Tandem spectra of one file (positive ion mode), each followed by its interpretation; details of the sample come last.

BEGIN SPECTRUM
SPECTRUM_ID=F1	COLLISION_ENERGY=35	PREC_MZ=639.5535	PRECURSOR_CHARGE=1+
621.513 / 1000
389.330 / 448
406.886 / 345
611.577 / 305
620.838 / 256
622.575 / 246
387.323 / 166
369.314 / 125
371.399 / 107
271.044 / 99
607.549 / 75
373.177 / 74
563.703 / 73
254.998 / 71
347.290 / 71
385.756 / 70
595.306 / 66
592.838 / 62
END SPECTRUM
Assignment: Best ion formula, uncertain: C39H75O6+. This scan alone may not settle the call. Some main peaks are unassigned, so the spectrum may be mixed. Elutes at 85.0 min.

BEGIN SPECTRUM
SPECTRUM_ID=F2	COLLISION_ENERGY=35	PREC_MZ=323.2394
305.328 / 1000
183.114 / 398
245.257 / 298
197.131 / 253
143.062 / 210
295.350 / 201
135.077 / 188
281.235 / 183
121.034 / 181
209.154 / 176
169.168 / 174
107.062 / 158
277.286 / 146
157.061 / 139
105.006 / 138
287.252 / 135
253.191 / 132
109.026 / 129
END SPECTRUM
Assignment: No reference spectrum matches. Formula: undetermined. Elutes at 85.2 min.

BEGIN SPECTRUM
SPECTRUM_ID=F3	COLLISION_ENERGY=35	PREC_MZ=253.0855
151.054 / 1000 (C12H7+)
235.204 / 410
225.105 / 182
195.143 / 145
238.088 / 121
151.968 / 109
119.089 / 85
179.112 / 84
212.102 / 80
232.157 / 72
211.020 / 71
208.846 / 64
177.037 / 57
129.137 / 56
175.038 / 47
193.045 / 46
167.102 / 43
133.126 / 39
END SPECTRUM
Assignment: Best ion formula, uncertain: C16H13O3+. Elutes at 85.6 min.

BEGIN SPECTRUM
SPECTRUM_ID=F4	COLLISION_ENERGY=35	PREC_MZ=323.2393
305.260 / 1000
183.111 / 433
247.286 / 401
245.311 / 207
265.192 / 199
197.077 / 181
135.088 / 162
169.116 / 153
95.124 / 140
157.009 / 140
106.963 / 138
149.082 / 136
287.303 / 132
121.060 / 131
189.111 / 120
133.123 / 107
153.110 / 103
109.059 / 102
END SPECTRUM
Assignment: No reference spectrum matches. Formula: undetermined. Elutes at 86.0 min.

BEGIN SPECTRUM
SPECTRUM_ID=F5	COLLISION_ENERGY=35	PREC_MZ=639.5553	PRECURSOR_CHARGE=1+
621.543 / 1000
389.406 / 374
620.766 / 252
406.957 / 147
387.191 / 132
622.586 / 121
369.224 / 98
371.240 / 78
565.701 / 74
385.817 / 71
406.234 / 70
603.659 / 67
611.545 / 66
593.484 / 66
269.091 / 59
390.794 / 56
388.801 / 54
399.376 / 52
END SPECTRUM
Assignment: Best ion formula, uncertain: C39H75O6+. Some main peaks are unassigned, so the spectrum may be mixed. Elutes at 85.0 min.

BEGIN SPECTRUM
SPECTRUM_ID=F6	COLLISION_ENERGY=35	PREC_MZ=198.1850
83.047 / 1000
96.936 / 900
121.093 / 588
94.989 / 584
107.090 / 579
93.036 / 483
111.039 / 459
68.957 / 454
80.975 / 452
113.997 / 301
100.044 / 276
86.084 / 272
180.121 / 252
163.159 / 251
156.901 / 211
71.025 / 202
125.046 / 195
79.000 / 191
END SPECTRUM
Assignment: Best ion formula, uncertain: C12H24NO+. Some main peaks are unassigned, so the spectrum may be mixed. The spectrum may be mixed. Elutes at 85.0 min.

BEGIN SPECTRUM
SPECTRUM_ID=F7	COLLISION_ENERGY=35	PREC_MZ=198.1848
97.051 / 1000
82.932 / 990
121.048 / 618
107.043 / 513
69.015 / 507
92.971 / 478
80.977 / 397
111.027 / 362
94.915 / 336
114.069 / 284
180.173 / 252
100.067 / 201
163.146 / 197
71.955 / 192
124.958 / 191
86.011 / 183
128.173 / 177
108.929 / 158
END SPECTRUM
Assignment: Best ion formula, uncertain: C12H24NO+. Some main peaks are unassigned, so the spectrum may be mixed. Elutes at 86.1 min.

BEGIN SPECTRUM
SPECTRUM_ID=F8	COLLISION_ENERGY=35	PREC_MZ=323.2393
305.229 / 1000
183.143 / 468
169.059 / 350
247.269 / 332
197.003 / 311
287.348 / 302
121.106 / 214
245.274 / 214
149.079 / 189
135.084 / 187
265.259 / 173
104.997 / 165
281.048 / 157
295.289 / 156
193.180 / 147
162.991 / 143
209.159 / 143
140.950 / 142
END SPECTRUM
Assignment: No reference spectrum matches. Formula: undetermined. Losses from the precursor: H2O to 305.229. Elutes at 85.6 min.

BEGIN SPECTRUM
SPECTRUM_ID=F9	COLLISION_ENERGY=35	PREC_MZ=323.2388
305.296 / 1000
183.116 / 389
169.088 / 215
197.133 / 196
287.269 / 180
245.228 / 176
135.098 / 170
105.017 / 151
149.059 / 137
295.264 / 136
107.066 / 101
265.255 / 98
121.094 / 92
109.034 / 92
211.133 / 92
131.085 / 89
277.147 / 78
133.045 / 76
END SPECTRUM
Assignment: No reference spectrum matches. Formula: undetermined. Elutes at 87.4 min.

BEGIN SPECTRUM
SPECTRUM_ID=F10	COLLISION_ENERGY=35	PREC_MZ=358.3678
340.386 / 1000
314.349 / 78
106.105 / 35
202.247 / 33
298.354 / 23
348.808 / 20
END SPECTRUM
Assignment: Best ion formula, uncertain: C22H48NO2+. Some main peaks are unassigned, so the spectrum may be mixed. Elutes at 86.7 min.

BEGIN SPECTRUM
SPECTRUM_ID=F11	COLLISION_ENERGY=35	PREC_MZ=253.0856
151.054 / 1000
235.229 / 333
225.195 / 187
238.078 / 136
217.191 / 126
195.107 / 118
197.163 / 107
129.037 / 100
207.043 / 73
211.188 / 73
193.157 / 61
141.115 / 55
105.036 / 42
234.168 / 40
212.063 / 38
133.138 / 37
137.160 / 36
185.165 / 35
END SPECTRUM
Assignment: Best ion formula, uncertain: C16H13O3+. Elutes at 85.9 min.

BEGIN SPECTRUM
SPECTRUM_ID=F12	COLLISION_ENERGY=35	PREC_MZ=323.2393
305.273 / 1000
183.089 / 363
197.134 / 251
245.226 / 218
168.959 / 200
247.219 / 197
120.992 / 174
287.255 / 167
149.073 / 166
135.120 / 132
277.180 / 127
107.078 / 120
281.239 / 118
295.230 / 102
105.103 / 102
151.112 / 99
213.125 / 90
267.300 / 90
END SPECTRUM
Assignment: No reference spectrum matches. Formula: undetermined. By mass alone: 151.112 C10H15O+. Elutes at 87.0 min.

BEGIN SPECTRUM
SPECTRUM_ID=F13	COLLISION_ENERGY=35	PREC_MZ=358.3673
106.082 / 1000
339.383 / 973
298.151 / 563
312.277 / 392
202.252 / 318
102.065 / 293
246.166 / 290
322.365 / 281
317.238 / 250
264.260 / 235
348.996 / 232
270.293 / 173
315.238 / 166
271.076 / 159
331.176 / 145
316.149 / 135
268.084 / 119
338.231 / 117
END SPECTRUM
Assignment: Best ion formula, uncertain: C22H48NO2+. Some main peaks are unassigned, so the spectrum may be mixed. Elutes at 85.3 min.

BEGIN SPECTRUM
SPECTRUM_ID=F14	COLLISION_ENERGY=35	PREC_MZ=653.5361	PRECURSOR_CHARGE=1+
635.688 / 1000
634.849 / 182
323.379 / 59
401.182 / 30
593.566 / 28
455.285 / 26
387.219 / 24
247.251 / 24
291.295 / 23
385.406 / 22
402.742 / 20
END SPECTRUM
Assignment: Likely inorganic or metal-containing ion. Elutes at 87.3 min.

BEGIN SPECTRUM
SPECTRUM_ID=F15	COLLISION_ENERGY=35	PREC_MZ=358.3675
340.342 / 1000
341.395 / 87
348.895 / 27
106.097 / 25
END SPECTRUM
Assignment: Best ion formula, uncertain: C22H48NO2+. Some main peaks are unassigned, so the spectrum may be mixed. Elutes at 87.3 min.

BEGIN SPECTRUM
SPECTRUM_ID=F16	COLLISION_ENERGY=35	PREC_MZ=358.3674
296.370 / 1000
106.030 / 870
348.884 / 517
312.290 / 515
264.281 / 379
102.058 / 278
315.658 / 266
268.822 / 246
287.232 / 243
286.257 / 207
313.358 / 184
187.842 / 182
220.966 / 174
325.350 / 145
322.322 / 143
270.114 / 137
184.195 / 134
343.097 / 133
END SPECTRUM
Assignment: Best ion formula, uncertain: C22H48NO2+. Some main peaks are unassigned, so the spectrum may be mixed. Elutes at 85.8 min.

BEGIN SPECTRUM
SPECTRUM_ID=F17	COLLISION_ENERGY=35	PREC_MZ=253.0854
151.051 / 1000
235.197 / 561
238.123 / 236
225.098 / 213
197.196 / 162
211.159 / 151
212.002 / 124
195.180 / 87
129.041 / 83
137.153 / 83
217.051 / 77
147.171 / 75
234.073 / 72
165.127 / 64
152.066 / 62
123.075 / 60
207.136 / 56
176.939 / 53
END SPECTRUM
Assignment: Best ion formula, uncertain: C16H13O3+. This scan alone may not settle the call. Some main peaks are unassigned, so the spectrum may be mixed. Elutes at 86.0 min.

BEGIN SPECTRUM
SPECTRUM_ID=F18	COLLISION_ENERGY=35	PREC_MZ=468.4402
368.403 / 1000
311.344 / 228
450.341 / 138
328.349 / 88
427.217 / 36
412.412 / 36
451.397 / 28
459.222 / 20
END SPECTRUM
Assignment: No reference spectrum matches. Formula candidates: C29H58NO3+, score 0.16. Elutes at 85.9 min.

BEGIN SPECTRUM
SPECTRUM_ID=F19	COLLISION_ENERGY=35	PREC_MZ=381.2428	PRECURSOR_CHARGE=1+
363.232 / 1000 (C25H31O2+)
END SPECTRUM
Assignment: Best ion formula, uncertain: C25H33O3+. Elutes at 85.0 min.

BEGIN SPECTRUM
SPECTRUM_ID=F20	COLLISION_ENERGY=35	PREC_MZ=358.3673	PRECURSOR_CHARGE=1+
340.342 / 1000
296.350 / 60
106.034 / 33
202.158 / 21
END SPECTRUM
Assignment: Best ion formula, uncertain: C22H48NO2+. Some main peaks are unassigned, so the spectrum may be mixed. Elutes at 86.7 min.

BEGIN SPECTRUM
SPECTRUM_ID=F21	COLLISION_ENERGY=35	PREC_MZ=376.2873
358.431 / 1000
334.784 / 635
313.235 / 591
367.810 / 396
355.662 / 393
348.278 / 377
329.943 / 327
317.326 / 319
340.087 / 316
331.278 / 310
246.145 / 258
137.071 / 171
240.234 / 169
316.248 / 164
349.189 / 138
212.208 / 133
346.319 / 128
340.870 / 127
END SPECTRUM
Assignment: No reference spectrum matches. Formula: undetermined. By mass alone: 137.071 C7H9N2O+. Elutes at 85.7 min.

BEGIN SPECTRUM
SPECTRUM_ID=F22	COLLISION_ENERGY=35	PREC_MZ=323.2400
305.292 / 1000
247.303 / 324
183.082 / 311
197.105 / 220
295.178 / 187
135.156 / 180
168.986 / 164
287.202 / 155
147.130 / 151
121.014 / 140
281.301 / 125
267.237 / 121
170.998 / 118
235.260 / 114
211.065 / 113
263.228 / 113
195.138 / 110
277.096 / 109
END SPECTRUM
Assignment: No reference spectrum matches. Formula: undetermined. Elutes at 85.2 min.

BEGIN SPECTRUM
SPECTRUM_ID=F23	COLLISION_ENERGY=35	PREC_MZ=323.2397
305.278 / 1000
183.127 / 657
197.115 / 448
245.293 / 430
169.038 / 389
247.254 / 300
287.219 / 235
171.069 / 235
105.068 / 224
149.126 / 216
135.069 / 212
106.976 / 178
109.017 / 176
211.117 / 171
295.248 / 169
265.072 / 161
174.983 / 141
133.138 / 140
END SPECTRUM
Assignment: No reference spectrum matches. Formula: undetermined. Losses from the precursor: 2 H2O to 287.219. Elutes at 86.5 min.

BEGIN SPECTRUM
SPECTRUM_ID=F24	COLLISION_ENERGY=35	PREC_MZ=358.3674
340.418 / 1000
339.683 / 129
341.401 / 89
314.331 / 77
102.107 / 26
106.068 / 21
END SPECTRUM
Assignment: Best ion formula, uncertain: C22H48NO2+. Some main peaks are unassigned, so the spectrum may be mixed. Elutes at 87.2 min.

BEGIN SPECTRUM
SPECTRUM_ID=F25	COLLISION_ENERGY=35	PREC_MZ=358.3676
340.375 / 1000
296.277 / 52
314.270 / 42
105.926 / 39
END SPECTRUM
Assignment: Best ion formula, uncertain: C22H48NO2+. Some main peaks are unassigned, so the spectrum may be mixed. Elutes at 86.2 min.

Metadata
MS platform: LTQ-FT (Thermo Fisher Scientific)
Sample: blank injection
Data set: LC-MS analysis of parsley
